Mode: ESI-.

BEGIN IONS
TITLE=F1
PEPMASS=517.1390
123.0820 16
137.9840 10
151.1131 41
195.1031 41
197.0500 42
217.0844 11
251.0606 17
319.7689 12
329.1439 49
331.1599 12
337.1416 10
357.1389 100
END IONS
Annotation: No formula scored well. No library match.

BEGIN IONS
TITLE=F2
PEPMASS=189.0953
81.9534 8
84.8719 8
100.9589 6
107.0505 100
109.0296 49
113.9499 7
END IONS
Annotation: No formula scored well. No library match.

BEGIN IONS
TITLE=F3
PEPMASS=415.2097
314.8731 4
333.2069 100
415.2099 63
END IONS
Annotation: No formula scored well. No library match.

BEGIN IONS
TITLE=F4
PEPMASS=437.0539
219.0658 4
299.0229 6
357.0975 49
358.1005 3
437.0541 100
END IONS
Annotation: Precursor loses SO3 to 357.0975. Ranked ion formulas (unconfirmed): C19H17O10S- (72% of fragment height). The first would be C19H18O10S as [M-H]-. Assuming C19H17O10S-: fragment formulas: 357.0975 C19H17O7-, 299.0229 C12H11O7S-, 219.0658 C12H11O4-. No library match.

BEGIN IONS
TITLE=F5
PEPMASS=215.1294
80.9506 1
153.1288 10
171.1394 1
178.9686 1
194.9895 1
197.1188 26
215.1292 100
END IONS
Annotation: Tentatively Undecanedioic acid, O=C(O)CCCCCCCCCC(=O)O (C11H20O4, [M-H]-). Estimated probability 0.60.
Fragment ions: 215.1292 C11H19O4- (precursor); 197.1188 C11H17O3- (H2O lost); 171.1394 C10H19O2- (CO2 lost); 153.1288 C10H17O- (CH2O3 lost)
Structure candidates for C11H20O4 [M-H]-, most likely first: Undecanedioic acid, O=C(O)CCCCCCCCCC(=O)O (0.60); other (0.40)

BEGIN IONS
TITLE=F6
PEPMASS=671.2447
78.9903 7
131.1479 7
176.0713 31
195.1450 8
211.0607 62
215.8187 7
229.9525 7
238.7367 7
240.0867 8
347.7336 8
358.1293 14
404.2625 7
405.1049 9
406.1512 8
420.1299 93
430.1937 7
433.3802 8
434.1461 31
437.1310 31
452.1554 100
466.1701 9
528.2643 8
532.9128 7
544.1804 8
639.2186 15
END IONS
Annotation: Precursor loses CH4O to 639.2186. Ranked ion formulas (unconfirmed): C33H39N2O13- (84% of fragment height). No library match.

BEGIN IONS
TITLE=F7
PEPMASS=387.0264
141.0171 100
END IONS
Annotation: Ranked ion formulas (unconfirmed): C15H10F3N2O5S- (81% of fragment height). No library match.

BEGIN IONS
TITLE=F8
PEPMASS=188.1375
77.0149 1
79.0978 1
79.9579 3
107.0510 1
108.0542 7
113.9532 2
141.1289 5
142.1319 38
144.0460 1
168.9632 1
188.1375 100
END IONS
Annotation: Best ion formula, uncertain: C10H19O3-. The selected precursor is its M+1 isotope peak.

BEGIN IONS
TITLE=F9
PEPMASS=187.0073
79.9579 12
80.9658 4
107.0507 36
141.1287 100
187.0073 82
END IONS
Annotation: Best ion formula, uncertain: C7H7O4S-. The call may need more than this one scan.

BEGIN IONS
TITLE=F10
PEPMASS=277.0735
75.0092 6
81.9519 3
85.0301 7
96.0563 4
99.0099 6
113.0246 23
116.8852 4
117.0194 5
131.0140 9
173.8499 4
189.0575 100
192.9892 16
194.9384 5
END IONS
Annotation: No formula scored well. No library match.

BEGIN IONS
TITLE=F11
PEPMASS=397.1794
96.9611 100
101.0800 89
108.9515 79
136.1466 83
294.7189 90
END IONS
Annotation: Best ion formula, uncertain: C19H29N2O5S-. Much of the strong signal is not assigned to this ion.

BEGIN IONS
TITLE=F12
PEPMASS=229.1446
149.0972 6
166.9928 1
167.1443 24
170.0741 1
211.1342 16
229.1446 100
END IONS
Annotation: Tentatively Dodecanedioic acid, O=C(O)CCCCCCCCCCC(=O)O or a related isomer (C12H22O4, [M-H]-). Likely class: Fatty Acyls. Estimated probability 0.61.
Fragment ions: 229.1446 C12H21O4- (precursor); 211.1342 C12H19O3- (H2O lost); 167.1443 C11H19O- (CH2O3 lost); 149.0972 C10H13O- (C2H8O3 lost)
Structure candidates for C12H22O4 [M-H]-, most likely first: Dodecanedioic acid, O=C(O)CCCCCCCCCCC(=O)O (0.61); 2,6-dimethyldecanedioic acid, CC(CCCC(=O)O)CCCC(C)C(=O)O (0.04); other (0.35)

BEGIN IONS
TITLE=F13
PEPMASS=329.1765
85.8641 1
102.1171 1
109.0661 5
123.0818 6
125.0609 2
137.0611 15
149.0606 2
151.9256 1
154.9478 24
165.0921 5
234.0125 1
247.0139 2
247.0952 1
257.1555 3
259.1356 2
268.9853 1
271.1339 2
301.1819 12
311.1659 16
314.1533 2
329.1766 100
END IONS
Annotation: Best ion formula, uncertain: C20H25O4-. Estimated probability 0.84.
Fragment ions: 329.1766 C20H25O4- (precursor); 311.1659 C20H23O3- (H2O lost); 301.1819 C19H25O3- (CO lost); 271.1339 C17H19O3- (C3H6O lost); 257.1555 C17H21O2- (C3H4O2 lost); 165.0921 C10H13O2-; 149.0606 C9H9O2-; 137.0611 C8H9O2-; 125.0609 C7H9O2-; 123.0818 C8H11O-; 109.0661 C7H9O-

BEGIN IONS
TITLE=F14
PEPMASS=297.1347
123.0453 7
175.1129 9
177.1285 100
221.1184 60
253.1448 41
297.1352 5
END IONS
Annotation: C15H21O6-; most likely C15H22O6 as [M-H]-. No structure assigned. Estimated probability 0.90.
Fragment ions: 297.1352 C15H21O6- (precursor); 253.1448 C14H21O4- (CO2 lost); 221.1184 C13H17O3- (C2H4O3 lost); 177.1285 C12H17O-; 175.1129 C12H15O-; 123.0453 C7H7O2-

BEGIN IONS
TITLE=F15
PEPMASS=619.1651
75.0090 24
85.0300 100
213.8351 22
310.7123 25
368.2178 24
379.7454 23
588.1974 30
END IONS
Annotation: No formula scored well. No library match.

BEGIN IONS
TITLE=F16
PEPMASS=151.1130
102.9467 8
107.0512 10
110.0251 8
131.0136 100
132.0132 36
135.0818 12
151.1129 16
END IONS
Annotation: Best ion formula, uncertain: C10H15O-. Much of the strong signal is not assigned to this ion.
